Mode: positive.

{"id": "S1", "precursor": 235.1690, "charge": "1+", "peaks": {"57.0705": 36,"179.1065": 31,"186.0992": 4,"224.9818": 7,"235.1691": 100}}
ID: [M+H]+ of C15H22O2; a weak lead is 3,5-Ditert-butyl-4-hydroxybenzaldehyde, CC(C)(C)c1cc(C=O)cc(C(C)(C)C)c1O or something close to it. (p = 0.52). RT = 0.7 min.
Annotated peaks: 57.0705 = C4H9+; 179.1065 = C11H15O2+ loss of C4H8; 235.1691 = precursor
Structure candidates for C15H22O2 [M+H]+, most likely first: 3,5-Ditert-butyl-4-hydroxybenzaldehyde, CC(C)(C)c1cc(C=O)cc(C(C)(C)C)c1O (0.41); 3,5-Di-tert-butylsalicylaldehyde, CC(C)(C)c1cc(C=O)c(O)c(C(C)(C)C)c1 (0.06); something else (0.53)

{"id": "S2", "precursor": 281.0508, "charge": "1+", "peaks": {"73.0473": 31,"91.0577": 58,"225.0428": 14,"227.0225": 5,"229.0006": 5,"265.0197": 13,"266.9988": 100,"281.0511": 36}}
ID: Likely siloxane background ion. (p = 0.95). RT = 0.7 min

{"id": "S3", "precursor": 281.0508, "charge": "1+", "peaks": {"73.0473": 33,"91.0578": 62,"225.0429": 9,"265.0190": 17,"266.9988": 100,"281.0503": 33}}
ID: Likely siloxane background ion. (p = 0.95). RT = 0.9 min

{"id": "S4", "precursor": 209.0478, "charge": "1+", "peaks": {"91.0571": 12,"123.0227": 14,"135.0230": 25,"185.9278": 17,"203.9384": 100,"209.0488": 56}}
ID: Likely inorganic or metal-containing ion. This scan alone may not settle the call. (p = 0.78). RT = 0.7 min

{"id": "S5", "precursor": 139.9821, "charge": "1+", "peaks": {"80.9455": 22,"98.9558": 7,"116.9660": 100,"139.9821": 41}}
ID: Likely inorganic or metal-containing ion. This scan alone may not settle the call. (p = 0.78). RT = 0.7 min

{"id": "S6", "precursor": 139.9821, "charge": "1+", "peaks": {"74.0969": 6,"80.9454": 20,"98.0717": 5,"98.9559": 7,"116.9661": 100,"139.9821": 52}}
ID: Likely inorganic or metal-containing ion. This scan alone may not settle the call. (p = 0.78). RT = 0.8 min

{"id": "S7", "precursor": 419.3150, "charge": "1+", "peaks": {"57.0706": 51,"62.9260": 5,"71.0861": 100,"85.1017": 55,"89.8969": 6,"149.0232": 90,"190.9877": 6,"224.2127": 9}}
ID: Likely formula C26H42O4 ([M+H]+, ion C26H43O4+). Likely class: Benzene and substituted derivatives. (p = 0.97). RT = 0.8 min.
Annotated peaks: 57.0706 = C4H9+; 71.0861 = C5H11+; 85.1017 = C6H13+; 149.0232 = C8H5O3+
Structure candidates for C26H42O4 [M+H]+, most likely first: Diisononyl phthalate, CC(C)CCCCCCOC(=O)c1ccccc1C(=O)OCCCCCCC(C)C (0.30); Bis(3,5,5-trimethylhexyl) phthalate, CC(CCOC(=O)c1ccccc1C(=O)OCCC(C)CC(C)(C)C)CC(C)(C)C (0.05); bis(2,4-dimethylheptyl) benzene-1,2-dicarboxylate, CCCC(C)CC(C)COC(=O)c1ccccc1C(=O)OCC(C)CC(C)CCC (0.03); something else (0.62)

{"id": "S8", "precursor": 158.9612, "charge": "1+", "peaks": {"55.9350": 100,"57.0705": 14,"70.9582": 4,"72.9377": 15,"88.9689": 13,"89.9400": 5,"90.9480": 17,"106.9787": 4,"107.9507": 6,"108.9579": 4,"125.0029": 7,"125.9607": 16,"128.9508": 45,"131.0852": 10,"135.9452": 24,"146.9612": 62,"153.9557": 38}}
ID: Likely inorganic or metal-containing ion. (p = 0.80). RT = 0.7 min

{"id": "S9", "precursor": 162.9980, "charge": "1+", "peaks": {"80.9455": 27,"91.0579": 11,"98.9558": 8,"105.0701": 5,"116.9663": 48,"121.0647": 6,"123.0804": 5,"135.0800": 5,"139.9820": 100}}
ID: Likely inorganic or metal-containing ion. (p = 0.80). RT = 0.8 min

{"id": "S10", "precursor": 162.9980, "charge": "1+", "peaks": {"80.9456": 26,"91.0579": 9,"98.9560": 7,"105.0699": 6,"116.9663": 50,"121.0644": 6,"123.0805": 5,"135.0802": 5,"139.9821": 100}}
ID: Likely inorganic or metal-containing ion. (p = 0.80). RT = 0.8 min

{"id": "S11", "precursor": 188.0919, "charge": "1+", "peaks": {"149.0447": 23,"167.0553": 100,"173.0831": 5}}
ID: Likely siloxane background ion. (p = 0.95). RT = 0.7 min

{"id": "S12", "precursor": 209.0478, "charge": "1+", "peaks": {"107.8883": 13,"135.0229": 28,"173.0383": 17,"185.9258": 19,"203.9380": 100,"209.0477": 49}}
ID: Likely inorganic or metal-containing ion. This scan alone may not settle the call. (p = 0.78). RT = 0.8 min

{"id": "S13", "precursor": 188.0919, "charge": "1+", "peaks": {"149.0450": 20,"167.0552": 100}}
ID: Likely siloxane background ion. (p = 0.95). RT = 0.9 min

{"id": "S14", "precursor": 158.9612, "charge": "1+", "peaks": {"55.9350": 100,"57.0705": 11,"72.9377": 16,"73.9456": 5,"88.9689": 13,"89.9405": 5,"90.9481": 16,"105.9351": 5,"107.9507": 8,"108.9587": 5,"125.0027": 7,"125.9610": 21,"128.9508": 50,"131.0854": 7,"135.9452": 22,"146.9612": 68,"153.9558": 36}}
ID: Likely inorganic or metal-containing ion. (p = 0.80). RT = 0.8 min

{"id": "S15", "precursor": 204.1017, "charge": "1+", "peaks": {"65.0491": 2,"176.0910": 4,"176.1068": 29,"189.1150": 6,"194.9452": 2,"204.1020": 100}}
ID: Likely formula C12H13NO2 ([M+H]+, ion C12H14NO2+). (p = 0.76). RT = 0.8 min.
Annotated peaks: 176.1068 = C11H14NO+ loss of CO; 204.1020 = precursor

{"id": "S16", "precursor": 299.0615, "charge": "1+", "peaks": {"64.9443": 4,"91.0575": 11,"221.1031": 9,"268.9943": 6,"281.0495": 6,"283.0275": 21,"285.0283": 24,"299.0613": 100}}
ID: Likely metal adduct ion. (p = 0.52). RT = 0.7 min

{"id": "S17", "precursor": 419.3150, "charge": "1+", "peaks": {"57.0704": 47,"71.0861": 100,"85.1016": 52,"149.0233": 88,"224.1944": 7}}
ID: Likely formula C26H42O4 ([M+H]+, ion C26H43O4+). Likely class: Benzene and substituted derivatives. (p = 0.98). RT = 0.7 min.
Annotated peaks: 57.0704 = C4H9+; 71.0861 = C5H11+; 85.1016 = C6H13+; 149.0233 = C8H5O3+
Structure candidates for C26H42O4 [M+H]+, most likely first: Diisononyl phthalate, CC(C)CCCCCCOC(=O)c1ccccc1C(=O)OCCCCCCC(C)C (0.30); Bis(3,5,5-trimethylhexyl) phthalate, CC(CCOC(=O)c1ccccc1C(=O)OCCC(C)CC(C)(C)C)CC(C)(C)C (0.05); bis(2,4-dimethylheptyl) benzene-1,2-dicarboxylate, CCCC(C)CC(C)COC(=O)c1ccccc1C(=O)OCC(C)CC(C)CCC (0.03); something else (0.62)

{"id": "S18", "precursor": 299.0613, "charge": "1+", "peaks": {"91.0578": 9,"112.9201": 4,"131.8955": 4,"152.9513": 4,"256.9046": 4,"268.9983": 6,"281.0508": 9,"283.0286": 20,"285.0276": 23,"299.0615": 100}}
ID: Likely metal adduct ion. (p = 0.52). RT = 0.8 min

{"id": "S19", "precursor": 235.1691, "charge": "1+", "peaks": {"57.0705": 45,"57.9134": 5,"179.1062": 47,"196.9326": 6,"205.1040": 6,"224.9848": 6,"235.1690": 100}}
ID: Tentatively 3,5-Ditert-butyl-4-hydroxybenzaldehyde, CC(C)(C)c1cc(C=O)cc(C(C)(C)C)c1O (C15H22O2, [M+H]+). (p = 0.52). RT = 0.7 min.
Annotated peaks: 57.0705 = C4H9+; 179.1062 = C11H15O2+ loss of C4H8; 235.1690 = precursor
Structure candidates for C15H22O2 [M+H]+, most likely first: 3,5-Ditert-butyl-4-hydroxybenzaldehyde, CC(C)(C)c1cc(C=O)cc(C(C)(C)C)c1O (0.52); 3,5-Di-tert-butylsalicylaldehyde, CC(C)(C)c1cc(C=O)c(O)c(C(C)(C)C)c1 (0.04); something else (0.44)

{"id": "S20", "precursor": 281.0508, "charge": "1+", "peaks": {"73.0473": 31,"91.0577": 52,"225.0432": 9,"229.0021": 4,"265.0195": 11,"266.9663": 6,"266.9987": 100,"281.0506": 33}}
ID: Likely siloxane background ion. (p = 0.95). RT = 0.8 min

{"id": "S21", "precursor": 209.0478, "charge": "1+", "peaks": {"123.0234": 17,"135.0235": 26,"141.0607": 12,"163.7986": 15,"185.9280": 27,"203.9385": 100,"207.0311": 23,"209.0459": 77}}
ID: Likely inorganic or metal-containing ion. This scan alone may not settle the call. (p = 0.78). RT = 0.8 min

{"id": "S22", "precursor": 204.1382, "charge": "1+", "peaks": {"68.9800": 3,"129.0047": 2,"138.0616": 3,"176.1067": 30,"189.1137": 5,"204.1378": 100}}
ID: Likely formula C13H17NO ([M+H]+, ion C13H18NO+). (p = 0.88). RT = 0.8 min.
Annotated peaks: 176.1067 = C11H14NO+ loss of C2H4; 204.1378 = precursor
Structure candidates for C13H17NO [M+H]+, most likely first: COc1cc2c3c(c1)CCCN3CCC2 (0.14); something else (0.86)

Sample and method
MS platform: Q Exactive HF
Preparation in this study: Dichloromethane extraction of bacterial cultures; Q Exactive HF LC-MS/MS.
Run type: pooled QC
Dataset: Soil Pseudomonas - GAC signal identification
Repository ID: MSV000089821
